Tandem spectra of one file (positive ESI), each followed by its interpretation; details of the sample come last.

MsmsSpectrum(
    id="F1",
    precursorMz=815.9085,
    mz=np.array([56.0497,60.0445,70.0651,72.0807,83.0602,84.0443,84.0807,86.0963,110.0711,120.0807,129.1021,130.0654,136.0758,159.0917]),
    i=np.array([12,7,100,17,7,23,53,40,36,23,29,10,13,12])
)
Low-mass fragments fit 159.0917 C10H11N2+, 136.0758 C8H10NO+, 130.0654 C9H8N+, 110.0711 C5H8N3+, 86.0963 C5H12N+, 84.0807 C5H10N+, 84.0443 C4H6NO+, 83.0602 C4H7N2+, 72.0807 C4H10N+, 70.0651 C4H8N+, 60.0445 C2H6NO+, 56.0497 C3H6N+. tR 4.8 min.

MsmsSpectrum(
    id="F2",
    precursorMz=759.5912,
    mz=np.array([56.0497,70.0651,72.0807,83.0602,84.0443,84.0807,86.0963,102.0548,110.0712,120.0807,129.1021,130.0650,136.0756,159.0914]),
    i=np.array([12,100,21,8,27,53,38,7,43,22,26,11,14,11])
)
Low-mass fragments fit 159.0914 C10H11N2+, 136.0756 C8H10NO+, 130.0650 C9H8N+, 110.0712 C5H8N3+, 102.0548 C4H8NO2+, 86.0963 C5H12N+, 84.0807 C5H10N+, 84.0443 C4H6NO+, 83.0602 C4H7N2+, 72.0807 C4H10N+, 70.0651 C4H8N+, 56.0497 C3H6N+. tR 4.8 min.

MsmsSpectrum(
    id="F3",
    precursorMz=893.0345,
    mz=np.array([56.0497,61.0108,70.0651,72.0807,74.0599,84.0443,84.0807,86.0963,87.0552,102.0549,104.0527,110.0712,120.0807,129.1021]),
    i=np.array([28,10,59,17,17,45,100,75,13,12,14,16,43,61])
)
Low-mass fragments fit 110.0712 C5H8N3+, 102.0549 C4H8NO2+, 87.0552 C3H7N2O+, 86.0963 C5H12N+, 84.0807 C5H10N+, 84.0443 C4H6NO+, 74.0599 C3H8NO+, 72.0807 C4H10N+, 70.0651 C4H8N+, 56.0497 C3H6N+. tR 4.6 min.

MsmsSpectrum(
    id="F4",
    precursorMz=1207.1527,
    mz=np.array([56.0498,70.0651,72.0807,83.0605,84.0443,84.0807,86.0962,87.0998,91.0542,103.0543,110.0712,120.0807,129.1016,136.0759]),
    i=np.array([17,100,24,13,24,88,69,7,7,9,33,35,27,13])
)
Low-mass fragments fit 136.0759 C8H10NO+, 110.0712 C5H8N3+, 103.0543 C8H7+, 91.0542 C7H7+, 86.0962 C5H12N+, 84.0807 C5H10N+, 84.0443 C4H6NO+, 83.0605 C4H7N2+, 72.0807 C4H10N+, 70.0651 C4H8N+, 56.0498 C3H6N+. tR 5.0 min.

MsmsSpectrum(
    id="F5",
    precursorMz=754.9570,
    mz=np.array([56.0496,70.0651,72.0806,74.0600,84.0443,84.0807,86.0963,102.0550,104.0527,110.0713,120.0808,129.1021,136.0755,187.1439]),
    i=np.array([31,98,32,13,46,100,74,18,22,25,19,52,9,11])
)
Low-mass fragments fit 136.0755 C8H10NO+, 110.0713 C5H8N3+, 102.0550 C4H8NO2+, 86.0963 C5H12N+, 84.0807 C5H10N+, 84.0443 C4H6NO+, 74.0600 C3H8NO+, 72.0806 C4H10N+, 70.0651 C4H8N+, 56.0496 C3H6N+. tR 4.5 min.

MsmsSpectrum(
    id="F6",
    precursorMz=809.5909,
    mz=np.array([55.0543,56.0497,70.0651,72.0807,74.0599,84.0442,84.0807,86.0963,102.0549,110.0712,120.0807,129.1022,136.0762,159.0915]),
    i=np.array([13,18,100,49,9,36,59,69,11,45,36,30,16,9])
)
Low-mass fragments fit 159.0915 C10H11N2+, 110.0712 C5H8N3+, 102.0549 C4H8NO2+, 86.0963 C5H12N+, 84.0807 C5H10N+, 84.0442 C4H6NO+, 74.0599 C3H8NO+, 72.0807 C4H10N+, 70.0651 C4H8N+, 56.0497 C3H6N+, 55.0543 C4H7+. tR 4.9 min.

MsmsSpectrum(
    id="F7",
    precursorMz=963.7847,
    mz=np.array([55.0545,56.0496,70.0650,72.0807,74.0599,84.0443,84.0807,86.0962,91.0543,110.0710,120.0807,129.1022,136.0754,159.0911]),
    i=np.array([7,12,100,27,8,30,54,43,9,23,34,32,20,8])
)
Low-mass fragments fit 159.0911 C10H11N2+, 136.0754 C8H10NO+, 110.0710 C5H8N3+, 91.0543 C7H7+, 86.0962 C5H12N+, 84.0807 C5H10N+, 84.0443 C4H6NO+, 74.0599 C3H8NO+, 72.0807 C4H10N+, 70.0650 C4H8N+, 56.0496 C3H6N+, 55.0545 C4H7+. tR 4.9 min.

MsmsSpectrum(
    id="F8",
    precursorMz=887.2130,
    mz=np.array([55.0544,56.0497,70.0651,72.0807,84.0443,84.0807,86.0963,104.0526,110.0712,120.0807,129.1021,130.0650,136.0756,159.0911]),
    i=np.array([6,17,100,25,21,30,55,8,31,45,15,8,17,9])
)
Low-mass fragments fit 159.0911 C10H11N2+, 136.0756 C8H10NO+, 130.0650 C9H8N+, 110.0712 C5H8N3+, 86.0963 C5H12N+, 84.0807 C5H10N+, 84.0443 C4H6NO+, 72.0807 C4H10N+, 70.0651 C4H8N+, 56.0497 C3H6N+, 55.0544 C4H7+. tR 5.0 min.

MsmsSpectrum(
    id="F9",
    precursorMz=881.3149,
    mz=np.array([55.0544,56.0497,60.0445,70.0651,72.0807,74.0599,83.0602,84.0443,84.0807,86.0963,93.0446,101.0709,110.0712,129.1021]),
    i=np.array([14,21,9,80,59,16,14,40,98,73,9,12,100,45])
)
Low-mass fragments fit 110.0712 C5H8N3+, 101.0709 C4H9N2O+, 93.0446 C5H5N2+, 86.0963 C5H12N+, 84.0807 C5H10N+, 84.0443 C4H6NO+, 83.0602 C4H7N2+, 74.0599 C3H8NO+, 72.0807 C4H10N+, 70.0651 C4H8N+, 60.0445 C2H6NO+, 56.0497 C3H6N+, 55.0544 C4H7+. tR 4.1 min.

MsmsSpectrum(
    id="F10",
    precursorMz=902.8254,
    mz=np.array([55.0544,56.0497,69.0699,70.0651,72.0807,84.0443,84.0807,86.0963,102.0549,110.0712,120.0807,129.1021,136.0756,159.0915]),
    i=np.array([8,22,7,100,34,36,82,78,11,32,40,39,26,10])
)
Low-mass fragments fit 159.0915 C10H11N2+, 136.0756 C8H10NO+, 110.0712 C5H8N3+, 102.0549 C4H8NO2+, 86.0963 C5H12N+, 84.0807 C5H10N+, 84.0443 C4H6NO+, 72.0807 C4H10N+, 70.0651 C4H8N+, 69.0699 C5H9+, 56.0497 C3H6N+, 55.0544 C4H7+. tR 5.0 min.

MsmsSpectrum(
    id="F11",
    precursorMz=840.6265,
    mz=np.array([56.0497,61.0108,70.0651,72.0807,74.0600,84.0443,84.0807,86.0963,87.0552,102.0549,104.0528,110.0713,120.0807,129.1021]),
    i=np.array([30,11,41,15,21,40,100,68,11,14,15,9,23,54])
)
Low-mass fragments fit 110.0713 C5H8N3+, 102.0549 C4H8NO2+, 87.0552 C3H7N2O+, 86.0963 C5H12N+, 84.0807 C5H10N+, 84.0443 C4H6NO+, 74.0600 C3H8NO+, 72.0807 C4H10N+, 70.0651 C4H8N+, 56.0497 C3H6N+. tR 4.6 min.

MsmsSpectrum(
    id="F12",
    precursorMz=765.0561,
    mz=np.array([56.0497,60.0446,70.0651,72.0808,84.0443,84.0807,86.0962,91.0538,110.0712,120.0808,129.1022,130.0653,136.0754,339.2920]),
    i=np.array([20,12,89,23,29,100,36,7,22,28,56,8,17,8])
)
Low-mass fragments fit 136.0754 C8H10NO+, 130.0653 C9H8N+, 110.0712 C5H8N3+, 91.0538 C7H7+, 86.0962 C5H12N+, 84.0807 C5H10N+, 84.0443 C4H6NO+, 72.0808 C4H10N+, 70.0651 C4H8N+, 60.0446 C2H6NO+, 56.0497 C3H6N+. tR 4.4 min.

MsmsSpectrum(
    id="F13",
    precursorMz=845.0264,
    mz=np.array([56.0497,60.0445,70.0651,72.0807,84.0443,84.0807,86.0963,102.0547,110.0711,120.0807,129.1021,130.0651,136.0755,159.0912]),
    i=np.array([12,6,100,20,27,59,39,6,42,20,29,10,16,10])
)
Low-mass fragments fit 159.0912 C10H11N2+, 136.0755 C8H10NO+, 130.0651 C9H8N+, 110.0711 C5H8N3+, 102.0547 C4H8NO2+, 86.0963 C5H12N+, 84.0807 C5H10N+, 84.0443 C4H6NO+, 72.0807 C4H10N+, 70.0651 C4H8N+, 60.0445 C2H6NO+, 56.0497 C3H6N+. tR 4.8 min.

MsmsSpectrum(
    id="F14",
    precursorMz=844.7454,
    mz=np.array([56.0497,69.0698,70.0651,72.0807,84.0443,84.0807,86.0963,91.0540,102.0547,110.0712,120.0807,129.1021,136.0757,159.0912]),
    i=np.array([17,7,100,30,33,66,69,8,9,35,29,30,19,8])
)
Low-mass fragments fit 159.0912 C10H11N2+, 136.0757 C8H10NO+, 110.0712 C5H8N3+, 102.0547 C4H8NO2+, 91.0540 C7H7+, 86.0963 C5H12N+, 84.0807 C5H10N+, 84.0443 C4H6NO+, 72.0807 C4H10N+, 70.0651 C4H8N+, 69.0698 C5H9+, 56.0497 C3H6N+. tR 5.0 min.

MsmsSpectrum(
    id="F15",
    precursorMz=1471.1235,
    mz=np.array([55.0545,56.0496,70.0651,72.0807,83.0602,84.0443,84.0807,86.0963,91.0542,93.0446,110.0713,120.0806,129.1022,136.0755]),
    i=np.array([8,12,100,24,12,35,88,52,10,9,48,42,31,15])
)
Low-mass fragments fit 136.0755 C8H10NO+, 110.0713 C5H8N3+, 93.0446 C5H5N2+, 91.0542 C7H7+, 86.0963 C5H12N+, 84.0807 C5H10N+, 84.0443 C4H6NO+, 83.0602 C4H7N2+, 72.0807 C4H10N+, 70.0651 C4H8N+, 56.0496 C3H6N+, 55.0545 C4H7+. tR 4.9 min.

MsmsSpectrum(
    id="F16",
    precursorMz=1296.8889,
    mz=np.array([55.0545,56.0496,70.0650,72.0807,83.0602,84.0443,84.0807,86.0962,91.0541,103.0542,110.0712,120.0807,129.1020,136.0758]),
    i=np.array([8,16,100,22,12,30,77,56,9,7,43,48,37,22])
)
Low-mass fragments fit 136.0758 C8H10NO+, 110.0712 C5H8N3+, 103.0542 C8H7+, 91.0541 C7H7+, 86.0962 C5H12N+, 84.0807 C5H10N+, 84.0443 C4H6NO+, 83.0602 C4H7N2+, 72.0807 C4H10N+, 70.0650 C4H8N+, 56.0496 C3H6N+, 55.0545 C4H7+. tR 4.9 min.

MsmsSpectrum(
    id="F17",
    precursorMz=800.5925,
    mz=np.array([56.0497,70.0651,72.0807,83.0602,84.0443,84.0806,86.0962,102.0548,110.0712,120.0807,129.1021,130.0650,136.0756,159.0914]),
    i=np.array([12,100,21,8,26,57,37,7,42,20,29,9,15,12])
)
Low-mass fragments fit 159.0914 C10H11N2+, 136.0756 C8H10NO+, 130.0650 C9H8N+, 110.0712 C5H8N3+, 102.0548 C4H8NO2+, 86.0962 C5H12N+, 84.0806 C5H10N+, 84.0443 C4H6NO+, 83.0602 C4H7N2+, 72.0807 C4H10N+, 70.0651 C4H8N+, 56.0497 C3H6N+. tR 4.9 min.

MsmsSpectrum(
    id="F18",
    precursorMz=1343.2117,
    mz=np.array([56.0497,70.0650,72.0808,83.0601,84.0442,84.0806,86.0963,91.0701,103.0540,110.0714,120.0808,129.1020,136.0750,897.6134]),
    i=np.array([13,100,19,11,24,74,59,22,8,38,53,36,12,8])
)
Low-mass fragments fit 110.0714 C5H8N3+, 103.0540 C8H7+, 86.0963 C5H12N+, 84.0806 C5H10N+, 84.0442 C4H6NO+, 83.0601 C4H7N2+, 72.0808 C4H10N+, 70.0650 C4H8N+, 56.0497 C3H6N+. tR 4.9 min.

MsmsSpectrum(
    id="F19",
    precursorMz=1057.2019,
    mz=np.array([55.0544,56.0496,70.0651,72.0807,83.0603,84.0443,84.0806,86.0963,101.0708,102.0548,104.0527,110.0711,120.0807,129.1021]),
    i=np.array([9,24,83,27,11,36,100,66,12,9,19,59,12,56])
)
Low-mass fragments fit 110.0711 C5H8N3+, 102.0548 C4H8NO2+, 101.0708 C4H9N2O+, 86.0963 C5H12N+, 84.0806 C5H10N+, 84.0443 C4H6NO+, 83.0603 C4H7N2+, 72.0807 C4H10N+, 70.0651 C4H8N+, 56.0496 C3H6N+, 55.0544 C4H7+. tR 4.5 min.

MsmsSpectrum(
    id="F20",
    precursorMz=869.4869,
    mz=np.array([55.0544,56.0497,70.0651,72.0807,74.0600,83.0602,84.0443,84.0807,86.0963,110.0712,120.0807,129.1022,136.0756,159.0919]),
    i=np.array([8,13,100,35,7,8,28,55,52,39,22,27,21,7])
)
Low-mass fragments fit 159.0919 C10H11N2+, 136.0756 C8H10NO+, 110.0712 C5H8N3+, 86.0963 C5H12N+, 84.0807 C5H10N+, 84.0443 C4H6NO+, 83.0602 C4H7N2+, 74.0600 C3H8NO+, 72.0807 C4H10N+, 70.0651 C4H8N+, 56.0497 C3H6N+, 55.0544 C4H7+. tR 4.8 min.

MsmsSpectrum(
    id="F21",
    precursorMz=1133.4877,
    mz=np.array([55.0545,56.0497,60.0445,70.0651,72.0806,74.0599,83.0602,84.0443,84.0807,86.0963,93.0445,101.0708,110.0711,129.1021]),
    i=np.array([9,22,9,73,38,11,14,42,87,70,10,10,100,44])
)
Low-mass fragments fit 110.0711 C5H8N3+, 101.0708 C4H9N2O+, 93.0445 C5H5N2+, 86.0963 C5H12N+, 84.0807 C5H10N+, 84.0443 C4H6NO+, 83.0602 C4H7N2+, 74.0599 C3H8NO+, 72.0806 C4H10N+, 70.0651 C4H8N+, 60.0445 C2H6NO+, 56.0497 C3H6N+, 55.0545 C4H7+. tR 4.5 min.

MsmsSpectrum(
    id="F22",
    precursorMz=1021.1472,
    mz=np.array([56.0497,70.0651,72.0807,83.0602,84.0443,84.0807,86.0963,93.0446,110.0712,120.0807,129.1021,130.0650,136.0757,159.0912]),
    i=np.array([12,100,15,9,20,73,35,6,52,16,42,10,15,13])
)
Low-mass fragments fit 159.0912 C10H11N2+, 136.0757 C8H10NO+, 130.0650 C9H8N+, 110.0712 C5H8N3+, 93.0446 C5H5N2+, 86.0963 C5H12N+, 84.0807 C5H10N+, 84.0443 C4H6NO+, 83.0602 C4H7N2+, 72.0807 C4H10N+, 70.0651 C4H8N+, 56.0497 C3H6N+. tR 4.8 min.

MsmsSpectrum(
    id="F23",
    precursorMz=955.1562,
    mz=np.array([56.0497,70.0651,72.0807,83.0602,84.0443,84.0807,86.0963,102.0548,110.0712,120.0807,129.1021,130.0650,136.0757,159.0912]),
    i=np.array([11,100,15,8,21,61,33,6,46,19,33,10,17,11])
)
Low-mass fragments fit 159.0912 C10H11N2+, 136.0757 C8H10NO+, 130.0650 C9H8N+, 110.0712 C5H8N3+, 102.0548 C4H8NO2+, 86.0963 C5H12N+, 84.0807 C5H10N+, 84.0443 C4H6NO+, 83.0602 C4H7N2+, 72.0807 C4H10N+, 70.0651 C4H8N+, 56.0497 C3H6N+. tR 4.8 min.

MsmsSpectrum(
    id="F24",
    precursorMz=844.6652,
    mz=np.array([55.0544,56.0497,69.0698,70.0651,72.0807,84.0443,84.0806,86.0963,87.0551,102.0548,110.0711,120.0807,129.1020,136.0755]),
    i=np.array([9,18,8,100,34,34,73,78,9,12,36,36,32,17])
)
Low-mass fragments fit 136.0755 C8H10NO+, 110.0711 C5H8N3+, 102.0548 C4H8NO2+, 87.0551 C3H7N2O+, 86.0963 C5H12N+, 84.0806 C5H10N+, 84.0443 C4H6NO+, 72.0807 C4H10N+, 70.0651 C4H8N+, 69.0698 C5H9+, 56.0497 C3H6N+, 55.0544 C4H7+. tR 4.9 min.

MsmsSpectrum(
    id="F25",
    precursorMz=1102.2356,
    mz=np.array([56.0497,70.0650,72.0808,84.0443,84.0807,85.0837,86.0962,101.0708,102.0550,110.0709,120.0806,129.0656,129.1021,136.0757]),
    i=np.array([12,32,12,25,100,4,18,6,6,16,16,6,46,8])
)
Low-mass fragments fit 136.0757 C8H10NO+, 129.0656 C5H9N2O2+, 110.0709 C5H8N3+, 102.0550 C4H8NO2+, 101.0708 C4H9N2O+, 86.0962 C5H12N+, 84.0807 C5H10N+, 84.0443 C4H6NO+, 72.0808 C4H10N+, 70.0650 C4H8N+, 56.0497 C3H6N+. tR 4.5 min.

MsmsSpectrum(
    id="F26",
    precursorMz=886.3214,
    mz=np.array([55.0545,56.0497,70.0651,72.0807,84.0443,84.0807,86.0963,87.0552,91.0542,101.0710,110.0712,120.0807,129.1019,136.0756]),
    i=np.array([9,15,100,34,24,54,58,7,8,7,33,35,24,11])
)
Low-mass fragments fit 136.0756 C8H10NO+, 110.0712 C5H8N3+, 101.0710 C4H9N2O+, 91.0542 C7H7+, 87.0552 C3H7N2O+, 86.0963 C5H12N+, 84.0807 C5H10N+, 84.0443 C4H6NO+, 72.0807 C4H10N+, 70.0651 C4H8N+, 56.0497 C3H6N+, 55.0545 C4H7+. tR 4.9 min.

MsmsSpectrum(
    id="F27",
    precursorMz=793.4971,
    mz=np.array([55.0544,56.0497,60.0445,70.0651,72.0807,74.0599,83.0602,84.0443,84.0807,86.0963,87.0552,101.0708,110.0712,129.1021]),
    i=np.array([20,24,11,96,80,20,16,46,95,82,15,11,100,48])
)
Low-mass fragments fit 110.0712 C5H8N3+, 101.0708 C4H9N2O+, 87.0552 C3H7N2O+, 86.0963 C5H12N+, 84.0807 C5H10N+, 84.0443 C4H6NO+, 83.0602 C4H7N2+, 74.0599 C3H8NO+, 72.0807 C4H10N+, 70.0651 C4H8N+, 60.0445 C2H6NO+, 56.0497 C3H6N+, 55.0544 C4H7+. tR 4.1 min.

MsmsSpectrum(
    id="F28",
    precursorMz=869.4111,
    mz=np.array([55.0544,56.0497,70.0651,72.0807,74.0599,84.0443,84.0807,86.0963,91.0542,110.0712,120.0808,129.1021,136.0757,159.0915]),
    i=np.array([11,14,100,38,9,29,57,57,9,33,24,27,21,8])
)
Low-mass fragments fit 159.0915 C10H11N2+, 136.0757 C8H10NO+, 110.0712 C5H8N3+, 91.0542 C7H7+, 86.0963 C5H12N+, 84.0807 C5H10N+, 84.0443 C4H6NO+, 74.0599 C3H8NO+, 72.0807 C4H10N+, 70.0651 C4H8N+, 56.0497 C3H6N+, 55.0544 C4H7+. tR 4.8 min.

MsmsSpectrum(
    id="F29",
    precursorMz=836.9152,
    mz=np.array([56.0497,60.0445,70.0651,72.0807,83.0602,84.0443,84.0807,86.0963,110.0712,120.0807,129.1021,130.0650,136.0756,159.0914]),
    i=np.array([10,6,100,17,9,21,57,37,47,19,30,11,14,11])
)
Low-mass fragments fit 159.0914 C10H11N2+, 136.0756 C8H10NO+, 130.0650 C9H8N+, 110.0712 C5H8N3+, 86.0963 C5H12N+, 84.0807 C5H10N+, 84.0443 C4H6NO+, 83.0602 C4H7N2+, 72.0807 C4H10N+, 70.0651 C4H8N+, 60.0445 C2H6NO+, 56.0497 C3H6N+. tR 4.8 min.

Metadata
Sample origin: Mus musculus
Acquired on: Q Exactive
Sample metadata: extract: 70% methanol; material: liver
Dataset: BAAT knockout mouse metabolome
